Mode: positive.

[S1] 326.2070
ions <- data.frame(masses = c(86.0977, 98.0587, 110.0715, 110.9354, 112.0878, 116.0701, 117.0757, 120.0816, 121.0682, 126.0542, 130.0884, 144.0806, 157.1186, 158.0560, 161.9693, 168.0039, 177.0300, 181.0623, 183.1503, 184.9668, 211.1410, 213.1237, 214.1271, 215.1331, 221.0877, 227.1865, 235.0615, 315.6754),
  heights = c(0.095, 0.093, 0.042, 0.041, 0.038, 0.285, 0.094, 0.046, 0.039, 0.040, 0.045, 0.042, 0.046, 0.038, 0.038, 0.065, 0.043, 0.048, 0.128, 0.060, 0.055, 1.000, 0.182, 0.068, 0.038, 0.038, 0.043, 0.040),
  label = c("C5H12N+", "C5H8NO+", "C5H8N3+", NA, NA, "C5H10NO2+", NA, "C8H10N+", NA, NA, NA, "C10H10N+", NA, NA, NA, NA, "C8H5N2O3+", "C8H9N2O3+", "C10H19N2O+", NA, NA, "C10H17N2O3+", NA, NA, NA, NA, NA, NA))
Interpretation: C16H28N3O4+; most likely C16H27N3O4 as [M+H]+. No structure assigned. Elutes at 1.9 min.
Structure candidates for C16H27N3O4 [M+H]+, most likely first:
- Ile-Pro-Pro, CCC(C)C(N)C(=O)N1CCCC1C(=O)N1CCCC1C(=O)O: 0.32
- Leu-Pro-Pro, CC(C)CC(N)C(=O)N1CCCC1C(=O)N1CCCC1C(=O)O: 0.30
- none of these: 0.38

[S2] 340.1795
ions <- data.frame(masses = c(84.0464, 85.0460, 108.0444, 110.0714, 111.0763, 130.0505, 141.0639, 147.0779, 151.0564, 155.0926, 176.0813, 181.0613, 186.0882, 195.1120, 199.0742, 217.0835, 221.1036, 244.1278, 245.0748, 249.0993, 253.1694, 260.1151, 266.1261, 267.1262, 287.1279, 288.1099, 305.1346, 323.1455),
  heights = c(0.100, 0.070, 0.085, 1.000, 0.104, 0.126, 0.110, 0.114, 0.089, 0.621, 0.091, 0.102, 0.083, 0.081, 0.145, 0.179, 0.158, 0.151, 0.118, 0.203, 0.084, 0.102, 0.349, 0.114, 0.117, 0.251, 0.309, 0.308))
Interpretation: Likely metal adduct ion. Elutes at 1.9 min.

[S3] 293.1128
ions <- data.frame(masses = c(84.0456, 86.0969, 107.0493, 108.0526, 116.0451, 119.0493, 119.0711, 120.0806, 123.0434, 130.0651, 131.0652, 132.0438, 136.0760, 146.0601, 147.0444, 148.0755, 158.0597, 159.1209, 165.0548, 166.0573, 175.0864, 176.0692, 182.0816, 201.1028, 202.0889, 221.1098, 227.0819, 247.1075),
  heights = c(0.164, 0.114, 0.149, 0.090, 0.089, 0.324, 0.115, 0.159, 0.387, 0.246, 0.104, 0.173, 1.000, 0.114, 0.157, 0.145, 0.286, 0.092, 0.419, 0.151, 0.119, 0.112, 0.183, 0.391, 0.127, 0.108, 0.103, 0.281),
  label = c("C4H6NO+", "C5H12N+", "C7H7O+", NA, NA, "C8H7O+", "C5H11O3+", "C8H10N+", "C7H7O2+", "C9H8N+", NA, "C8H6NO+", "C8H10NO+", "C9H8NO+", "C9H7O2+", "C9H10NO+", "C10H8NO+", NA, "C9H9O3+", NA, "C10H11N2O+", "C10H10NO2+", "C9H12NO3+", "C12H13N2O+", NA, NA, "C13H11N2O2+", "C13H15N2O3+"))
Interpretation: Tentative composition C14H17N2O5+. Class: Carboxylic acids and derivatives. Elutes at 2.0 min.

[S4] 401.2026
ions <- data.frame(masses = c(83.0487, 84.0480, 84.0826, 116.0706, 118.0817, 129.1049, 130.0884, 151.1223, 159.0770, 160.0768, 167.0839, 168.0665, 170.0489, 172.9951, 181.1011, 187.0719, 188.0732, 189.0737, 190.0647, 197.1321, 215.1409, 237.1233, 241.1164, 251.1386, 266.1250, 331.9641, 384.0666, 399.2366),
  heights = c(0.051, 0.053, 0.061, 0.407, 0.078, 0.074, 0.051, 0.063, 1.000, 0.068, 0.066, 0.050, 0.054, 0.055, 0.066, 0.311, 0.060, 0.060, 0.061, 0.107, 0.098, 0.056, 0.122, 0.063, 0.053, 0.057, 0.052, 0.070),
  label = c("C5H7O+", NA, "C5H10N+", "C5H10NO2+", NA, NA, NA, "C9H15N2+", "C6H11N2O3+", "C10H10NO+", "C13H11+", "C8H10NO3+", NA, NA, "C14H13+", "C7H11N2O4+", NA, NA, "C14H8N+", "C15H17+", NA, "C12H17N2O3+", NA, "C13H19N2O3+", "C10H20NO7+", NA, NA, NA))
Interpretation: C17H29N4O7+; most likely C17H28N4O7 as [M+H]+. No structure assigned. This scan alone may not settle the call. Elutes at 2.0 min.

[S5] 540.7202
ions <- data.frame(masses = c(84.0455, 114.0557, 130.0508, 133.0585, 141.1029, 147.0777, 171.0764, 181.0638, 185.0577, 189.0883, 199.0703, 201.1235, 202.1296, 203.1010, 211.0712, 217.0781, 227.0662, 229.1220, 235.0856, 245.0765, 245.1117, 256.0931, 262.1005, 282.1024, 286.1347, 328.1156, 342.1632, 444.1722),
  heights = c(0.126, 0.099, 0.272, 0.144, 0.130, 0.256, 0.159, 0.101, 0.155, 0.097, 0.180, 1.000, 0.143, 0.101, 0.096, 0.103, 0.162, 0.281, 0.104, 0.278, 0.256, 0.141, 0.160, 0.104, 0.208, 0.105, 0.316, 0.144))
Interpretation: Small ions: 114.0557 C5H8NO2+, 84.0455 C4H6NO+. Elutes at 2.1 min.

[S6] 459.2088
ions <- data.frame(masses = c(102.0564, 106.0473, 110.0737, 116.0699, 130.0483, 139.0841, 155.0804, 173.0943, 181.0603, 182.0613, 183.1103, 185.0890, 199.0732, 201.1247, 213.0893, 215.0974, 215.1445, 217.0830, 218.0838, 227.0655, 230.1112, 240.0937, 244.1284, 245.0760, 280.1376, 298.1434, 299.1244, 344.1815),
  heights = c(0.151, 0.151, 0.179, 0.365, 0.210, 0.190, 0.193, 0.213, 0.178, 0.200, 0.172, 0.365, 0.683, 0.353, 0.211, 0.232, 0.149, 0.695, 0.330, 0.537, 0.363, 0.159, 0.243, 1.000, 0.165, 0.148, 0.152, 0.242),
  label = c("C4H8NO2+", NA, NA, "C5H10NO2+", NA, NA, "C7H11N2O2+", NA, "C8H9N2O3+", "C12H8NO+", "C4H15N4O4+", NA, NA, "C9H17N2O3+", NA, "C4H15N4O6+", "C15H19O+", "C8H13N2O5+", NA, "C9H11N2O5+", "C9H16N3O4+", NA, "C10H18N3O4+", "C9H13N2O6+", "C11H22NO7+", NA, "C13H19N2O6+", "C15H26N3O6+"))
Interpretation: C19H31N4O9+; most likely C19H30N4O9 as [M+H]+. No structure assigned. This scan alone may not settle the call. Elutes at 2.1 min.
Structure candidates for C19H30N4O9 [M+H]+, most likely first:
- CC(C)C(NC(=O)C(CC(=O)O)NC(=O)C(N)CCC(=O)O)C(=O)N1CCCC1C(=O)O (in silico): 0.09
- CC(C)C(NC(=O)C(CCC(=O)O)NC(=O)C(N)CC(=O)O)C(=O)N1CCCC1C(=O)O (in silico): 0.04
- none of these: 0.87

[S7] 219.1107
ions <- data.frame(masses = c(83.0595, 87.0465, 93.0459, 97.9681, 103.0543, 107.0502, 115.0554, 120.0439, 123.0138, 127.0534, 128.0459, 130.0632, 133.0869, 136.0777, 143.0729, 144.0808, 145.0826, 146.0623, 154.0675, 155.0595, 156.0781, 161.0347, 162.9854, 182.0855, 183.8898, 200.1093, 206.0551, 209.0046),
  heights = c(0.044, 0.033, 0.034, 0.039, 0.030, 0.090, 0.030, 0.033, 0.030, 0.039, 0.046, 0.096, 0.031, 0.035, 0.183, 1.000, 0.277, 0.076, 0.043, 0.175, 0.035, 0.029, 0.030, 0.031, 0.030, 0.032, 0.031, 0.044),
  label = c("C4H7N2+", NA, NA, NA, NA, "C7H7O+", NA, NA, NA, NA, NA, NA, NA, NA, NA, "C10H10N+", NA, NA, NA, "C10H7N2+", NA, NA, NA, NA, NA, NA, NA, NA))
Interpretation: Tentative composition C12H15N2O2+. This scan alone may not settle the call. Elutes at 2.3 min.

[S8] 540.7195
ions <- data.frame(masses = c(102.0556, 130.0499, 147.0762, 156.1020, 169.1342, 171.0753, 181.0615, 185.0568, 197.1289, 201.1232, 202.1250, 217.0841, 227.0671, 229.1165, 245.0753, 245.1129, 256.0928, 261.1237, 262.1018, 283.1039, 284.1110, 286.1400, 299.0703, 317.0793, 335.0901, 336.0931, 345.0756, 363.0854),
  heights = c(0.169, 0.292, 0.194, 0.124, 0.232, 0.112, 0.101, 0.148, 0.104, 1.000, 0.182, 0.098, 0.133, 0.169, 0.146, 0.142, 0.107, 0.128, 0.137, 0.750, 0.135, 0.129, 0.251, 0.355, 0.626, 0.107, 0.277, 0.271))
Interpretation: Small ions: 102.0556 C4H8NO2+. Elutes at 2.3 min.

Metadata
Source given for the study: environmental samples
Acquired on: maXis
Preparation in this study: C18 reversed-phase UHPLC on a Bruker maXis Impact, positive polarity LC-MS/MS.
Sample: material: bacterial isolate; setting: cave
Study: Cave Bacteria Metabolic Profiling
